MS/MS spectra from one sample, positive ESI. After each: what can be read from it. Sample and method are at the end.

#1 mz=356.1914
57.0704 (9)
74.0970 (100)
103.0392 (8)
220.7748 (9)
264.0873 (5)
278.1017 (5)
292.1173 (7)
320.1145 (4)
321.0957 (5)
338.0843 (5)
Candidate ion formulas, none certain: C14H30NO9+, score 0.32. Small ions: 103.0392 C4H7O3+, 74.0970 C4H12N+, 57.0704 C4H9+. Elutes at 2.4 min.

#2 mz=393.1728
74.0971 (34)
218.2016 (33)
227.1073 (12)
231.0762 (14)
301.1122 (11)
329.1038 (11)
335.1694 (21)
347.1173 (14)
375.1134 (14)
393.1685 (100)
Small ions: 74.0971 C4H12N+. Elutes at 2.5 min.

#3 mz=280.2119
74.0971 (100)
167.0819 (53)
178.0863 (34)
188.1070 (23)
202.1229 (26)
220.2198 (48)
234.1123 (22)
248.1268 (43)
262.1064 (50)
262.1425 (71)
Best ion formula, uncertain: C13H30NO5+. A better scan would help confirm this. Elutes at 2.6 min.

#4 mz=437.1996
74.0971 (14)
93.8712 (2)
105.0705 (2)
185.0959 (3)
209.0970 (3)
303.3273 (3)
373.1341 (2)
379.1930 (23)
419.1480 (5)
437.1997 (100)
Small ions: 105.0705 C8H9+. Elutes at 2.7 min.

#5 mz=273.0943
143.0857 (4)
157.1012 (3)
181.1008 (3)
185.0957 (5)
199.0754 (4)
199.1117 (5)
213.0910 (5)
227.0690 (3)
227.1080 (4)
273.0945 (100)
Best ion formula, uncertain: C16H17O2S+. Estimated probability 0.53. Elutes at 2.7 min.
Annotated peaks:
143.0857 C11H11+
157.1012 C12H13+
181.1008 C14H13+ (C2H4O2S lost)
185.0957 C13H13O+ (C3H4OS lost)
199.0754 C13H11O2+ (C3H6S lost)
199.1117 C14H15O+ (C2H2OS lost)
213.0910 C14H13O2+ (C2H4S lost)
227.1080 C15H15O2+ (CH2S lost)
273.0945 precursor

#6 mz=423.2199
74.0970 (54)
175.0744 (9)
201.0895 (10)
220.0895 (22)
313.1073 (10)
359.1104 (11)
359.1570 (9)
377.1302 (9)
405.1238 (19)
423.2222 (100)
The ion is C17H36NaO10+. Another ion of the same compound would help confirm this. Elutes at 2.7 min.

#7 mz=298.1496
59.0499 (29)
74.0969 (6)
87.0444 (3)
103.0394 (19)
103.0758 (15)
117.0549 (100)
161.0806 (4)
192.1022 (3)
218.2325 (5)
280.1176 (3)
[M+NH4]+ of C11H20O8; best candidate, uncertain: COC(=O)COCCOCCOCCOCC(=O)O. Likely class: Carboxylic acids and derivatives. Estimated probability 0.54. Elutes at 2.7 min.
Structure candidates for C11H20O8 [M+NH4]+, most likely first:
COC(=O)COCCOCCOCCOCC(=O)O, p=0.54
not listed, p=0.46
Annotated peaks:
59.0499 C3H7O+
103.0394 C4H7O3+
103.0758 C5H11O2+
117.0549 C5H9O3+

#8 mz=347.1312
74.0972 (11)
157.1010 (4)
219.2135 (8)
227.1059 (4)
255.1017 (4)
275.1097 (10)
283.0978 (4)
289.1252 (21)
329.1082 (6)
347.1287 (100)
No confident match or formula. Elutes at 2.7 min.

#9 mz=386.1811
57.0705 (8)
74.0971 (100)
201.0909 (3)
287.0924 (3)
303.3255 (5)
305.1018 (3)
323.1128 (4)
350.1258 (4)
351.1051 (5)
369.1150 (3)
Best ion formula, uncertain: C18H28NO8+. Estimated probability 0.90. Elutes at 2.8 min.
Annotated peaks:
57.0705 C4H9+
74.0971 C4H12N+
323.1128 C16H19O7+ (C2H9NO lost)

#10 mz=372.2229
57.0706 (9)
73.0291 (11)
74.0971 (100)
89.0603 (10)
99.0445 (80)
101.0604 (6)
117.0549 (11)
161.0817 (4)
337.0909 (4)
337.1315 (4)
Small ions: 117.0549 C5H9O3+, 101.0604 C5H9O2+, 99.0445 C5H7O2+, 89.0603 C4H9O2+, 74.0971 C4H12N+. Elutes at 2.9 min.

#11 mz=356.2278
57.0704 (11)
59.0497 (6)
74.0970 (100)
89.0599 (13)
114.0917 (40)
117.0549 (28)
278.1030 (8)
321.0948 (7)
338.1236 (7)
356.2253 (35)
Best ion formula, uncertain: C15H34NO8+. This spectrum alone may not be enough to confirm it. Estimated probability 0.70. Elutes at 3.0 min.
Annotated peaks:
57.0704 C4H9+
59.0497 C3H7O+
89.0599 C4H9O2+
117.0549 C5H9O3+
356.2253 precursor

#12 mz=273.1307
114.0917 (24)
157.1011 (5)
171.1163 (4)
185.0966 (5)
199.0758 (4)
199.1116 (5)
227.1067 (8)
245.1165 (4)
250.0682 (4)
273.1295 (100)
Small ions: 157.1011 C12H13+, 114.0917 C6H12NO+. Elutes at 3.0 min.

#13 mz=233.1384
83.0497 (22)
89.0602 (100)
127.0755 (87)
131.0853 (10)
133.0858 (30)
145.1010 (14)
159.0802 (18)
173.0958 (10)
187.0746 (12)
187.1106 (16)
Likely formula C11H20O5 ([M+H]+, ion C11H21O5+). Estimated probability 0.86. Elutes at 3.0 min.
Annotated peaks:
83.0497 C5H7O+
89.0602 C4H9O2+
127.0755 C7H11O2+
131.0853 C10H11+
133.0858 C6H13O3+

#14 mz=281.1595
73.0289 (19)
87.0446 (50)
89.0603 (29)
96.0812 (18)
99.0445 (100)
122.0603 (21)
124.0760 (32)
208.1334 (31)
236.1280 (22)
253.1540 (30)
Likely formula C12H24O7 ([M+H]+, ion C12H25O7+). A better scan would help confirm this. Estimated probability 0.91. Elutes at 3.1 min.
Structure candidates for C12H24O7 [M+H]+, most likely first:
COC(=O)CCOCCOCCOCCOCCO, p=0.30
COCCOC(=O)CCOCCOCCOCCO (in silico), p=0.03
not listed, p=0.67
Annotated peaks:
73.0289 C3H5O2+
87.0446 C4H7O2+
89.0603 C4H9O2+
99.0445 C5H7O2+

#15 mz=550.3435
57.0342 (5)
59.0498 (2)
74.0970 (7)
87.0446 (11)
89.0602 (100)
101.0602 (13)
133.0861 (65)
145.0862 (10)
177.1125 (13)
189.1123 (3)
Tentatively OCCOCCOCCOCC(COCCOCCO)(COCCOCCO)COCCOCCO or a related isomer (C23H48O13, [M+NH4]+). Estimated probability 0.51. Elutes at 3.3 min.
Annotated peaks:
57.0342 C3H5O+
87.0446 C4H7O2+
89.0602 C4H9O2+
101.0602 C5H9O2+
133.0861 C6H13O3+
145.0862 C7H13O3+
177.1125 C8H17O4+

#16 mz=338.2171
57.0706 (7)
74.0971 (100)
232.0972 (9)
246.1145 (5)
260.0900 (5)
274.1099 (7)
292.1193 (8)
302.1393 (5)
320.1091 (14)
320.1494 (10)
Candidate ion formulas, none certain: C15H32NO7+, score 0.28. Small ions: 74.0971 C4H12N+. Elutes at 3.4 min.

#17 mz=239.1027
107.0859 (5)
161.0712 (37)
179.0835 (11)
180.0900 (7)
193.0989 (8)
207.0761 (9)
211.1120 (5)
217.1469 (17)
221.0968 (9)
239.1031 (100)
Likely formula C11H14N2O4 ([M+H]+, ion C11H15N2O4+). Estimated probability 0.89. Elutes at 3.5 min.
Structure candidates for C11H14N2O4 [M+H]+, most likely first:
3-[5-(3-methoxy-3-oxopropyl)pyrazin-2-yl]propanoic acid, COC(=O)CCc1cnc(CCC(=O)O)cn1, p=0.27
not listed, p=0.73
Annotated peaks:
107.0859 C8H11+
161.0712 C9H9N2O+ (C2H6O3 lost)
180.0900 C9H12N2O2+•
207.0761 C10H11N2O3+ (CH4O lost)
239.1031 precursor

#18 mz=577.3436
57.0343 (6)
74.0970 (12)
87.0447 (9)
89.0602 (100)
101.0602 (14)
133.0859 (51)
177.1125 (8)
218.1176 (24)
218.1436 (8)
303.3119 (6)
Likely formula C25H52O14 ([M+H]+, ion C25H53O14+). Estimated probability 0.88. Elutes at 3.5 min.
Annotated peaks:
57.0343 C3H5O+
87.0447 C4H7O2+
89.0602 C4H9O2+
101.0602 C5H9O2+
133.0859 C6H13O3+
177.1125 C8H17O4+

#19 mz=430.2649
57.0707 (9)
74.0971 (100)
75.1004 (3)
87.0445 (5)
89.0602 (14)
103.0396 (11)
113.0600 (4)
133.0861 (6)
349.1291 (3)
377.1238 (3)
Best ion formula, uncertain: C18H40NO10+. Estimated probability 0.78. Elutes at 3.6 min.
Annotated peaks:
57.0707 C4H9+
87.0445 C4H7O2+
89.0602 C4H9O2+
103.0396 C4H7O3+
113.0600 C6H9O2+
133.0861 C6H13O3+

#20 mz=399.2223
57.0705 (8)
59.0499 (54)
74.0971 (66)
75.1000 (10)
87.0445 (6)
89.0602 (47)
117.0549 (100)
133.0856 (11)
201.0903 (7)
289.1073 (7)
Likely formula C17H34O10 ([M+H]+, ion C17H35O10+). Estimated probability 0.79. Elutes at 3.6 min.
Structure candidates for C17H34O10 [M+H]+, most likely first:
COC(=O)COCCOCCOCCOCCOCCOCCOCCO, p=0.37
O=C(O)CCOCCOCCOCCOCCOCCOCCOCCO, p=0.08
not listed, p=0.55
Annotated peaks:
57.0705 C4H9+
59.0499 C3H7O+
87.0445 C4H7O2+
89.0602 C4H9O2+
117.0549 C5H9O3+
133.0856 C6H13O3+

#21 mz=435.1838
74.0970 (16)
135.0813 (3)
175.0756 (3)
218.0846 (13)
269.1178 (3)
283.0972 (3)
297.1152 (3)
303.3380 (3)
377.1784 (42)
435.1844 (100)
[M+Na]+ of C17H32O11; best candidate, uncertain: COC(=O)COCCOCCOCCOCCOCCOCCOCC(=O)O. Likely class: Carboxylic acids and derivatives. Another ion of the same compound would help confirm this. Estimated probability 0.66. Elutes at 3.7 min.
Annotated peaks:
135.0813 C9H11O+
175.0756 C11H11O2+
377.1784 C15H30NaO9+ (C2H2O2 lost)
435.1844 precursor

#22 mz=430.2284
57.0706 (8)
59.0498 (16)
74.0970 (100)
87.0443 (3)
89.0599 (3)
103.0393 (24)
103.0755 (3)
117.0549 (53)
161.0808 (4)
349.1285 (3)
The ion is C17H36NO11+. Likely class: Carboxylic acids and derivatives. A better scan would help confirm this. Estimated probability 0.96. Elutes at 3.7 min.
Annotated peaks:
57.0706 C4H9+
59.0498 C3H7O+
103.0393 C4H7O3+
117.0549 C5H9O3+
161.0808 C7H13O4+

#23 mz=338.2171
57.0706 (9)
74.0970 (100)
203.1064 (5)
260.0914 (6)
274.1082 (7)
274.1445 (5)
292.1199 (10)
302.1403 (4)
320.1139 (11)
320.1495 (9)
Candidate ion formulas, none certain: C15H32NO7+, score 0.14. Small ions: 74.0970 C4H12N+. Elutes at 3.8 min.

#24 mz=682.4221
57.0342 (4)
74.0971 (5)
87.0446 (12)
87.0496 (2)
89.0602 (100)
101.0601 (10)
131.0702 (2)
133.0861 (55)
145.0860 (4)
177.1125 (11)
Likely formula C29H60O16 ([M+NH4]+, ion C29H64NO16+). Estimated probability 0.78. Elutes at 3.8 min.
Structure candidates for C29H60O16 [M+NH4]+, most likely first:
OCCOCCOCCOCCOCCOCCOCCOCC(O)COCCOCCOCCOCCOCCOCCO (in silico), p=0.09
COC(O)COCCOCCOCCOCCOCCOCCOCCOCCOCCOCCOCCOCCOCCO, p=0.05
OCCOCCOCCOCCOCCOCCOCC(O)CC(O)COCCOCCOCCOCCOCCOCCO (in silico), p=0.03
not listed, p=0.83
Annotated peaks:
87.0446 C4H7O2+
89.0602 C4H9O2+
101.0601 C5H9O2+
133.0861 C6H13O3+
145.0860 C7H13O3+
177.1125 C8H17O4+

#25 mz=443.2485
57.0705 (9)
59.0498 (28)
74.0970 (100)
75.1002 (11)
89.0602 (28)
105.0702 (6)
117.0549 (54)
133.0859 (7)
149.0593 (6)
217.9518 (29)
Best ion formula, uncertain: C19H39O11+. Much of the strong signal is not assigned to this ion. Elutes at 3.8 min.

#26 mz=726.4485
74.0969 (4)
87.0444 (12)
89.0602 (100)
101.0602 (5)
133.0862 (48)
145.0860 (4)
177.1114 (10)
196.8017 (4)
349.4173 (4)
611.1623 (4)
Likely formula C31H64O17 ([M+NH4]+, ion C31H68NO17+). Likely class: Glycerolipids. Estimated probability 0.79. Elutes at 4.0 min.
Structure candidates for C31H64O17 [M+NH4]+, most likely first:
OCCOCCOCCOCCOCCOCCOCCOCC(O)COCCOCCOCCOCCOCCOCCOCCO (in silico), p=0.07
OCCOCCOCCOCCOCCOCCOCCOCCOCC(O)COCCOCCOCCOCCOCCOCCO (in silico), p=0.03
not listed, p=0.90
Annotated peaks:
87.0444 C4H7O2+
89.0602 C4H9O2+
101.0602 C5H9O2+
133.0862 C6H13O3+
145.0860 C7H13O3+

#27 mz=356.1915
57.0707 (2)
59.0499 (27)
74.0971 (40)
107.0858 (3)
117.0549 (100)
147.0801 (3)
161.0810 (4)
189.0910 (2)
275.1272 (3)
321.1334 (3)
Best ion formula, uncertain: C14H30NO9+. Estimated probability 0.78. Elutes at 4.0 min.
Annotated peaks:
59.0499 C3H7O+
117.0549 C5H9O3+

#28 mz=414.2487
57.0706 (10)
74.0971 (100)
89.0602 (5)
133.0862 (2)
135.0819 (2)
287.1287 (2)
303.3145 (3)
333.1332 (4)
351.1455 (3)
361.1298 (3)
Best ion formula, uncertain: C21H36NO7+. This spectrum alone may not be enough to confirm it. Estimated probability 0.53. Elutes at 4.0 min.
Annotated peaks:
57.0706 C4H9+
74.0971 C4H12N+
89.0602 C4H9O2+

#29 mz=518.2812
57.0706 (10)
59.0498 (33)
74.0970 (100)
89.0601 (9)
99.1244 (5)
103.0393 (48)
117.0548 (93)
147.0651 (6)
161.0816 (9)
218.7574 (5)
Candidate ion formulas, none certain: C21H44NO13+, score 0.44. Small ions: 161.0816 C7H13O4+, 117.0548 C5H9O3+, 103.0393 C4H7O3+, 89.0601 C4H9O2+, 74.0970 C4H12N+. Elutes at 4.2 min.

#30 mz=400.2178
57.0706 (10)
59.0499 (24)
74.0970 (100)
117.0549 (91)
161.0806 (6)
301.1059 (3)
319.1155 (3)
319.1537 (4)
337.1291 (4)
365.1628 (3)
Best ion formula, uncertain: C16H34NO10+. Likely class: Carboxylic acids and derivatives. Estimated probability 0.78. Elutes at 4.3 min.
Annotated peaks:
57.0706 C4H9+
59.0499 C3H7O+
117.0549 C5H9O3+
161.0806 C7H13O4+

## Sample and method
Source given for the study: environmental samples
Instrument: Q Exactive
Material: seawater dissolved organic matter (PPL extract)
Method: LC-MS/MS positive mode, Q Exactive
Setting: shipboard incubation experiment
Dataset: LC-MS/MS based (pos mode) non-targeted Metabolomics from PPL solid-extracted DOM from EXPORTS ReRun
Keywords: dom, EXPORTS, Marine Metabolomics
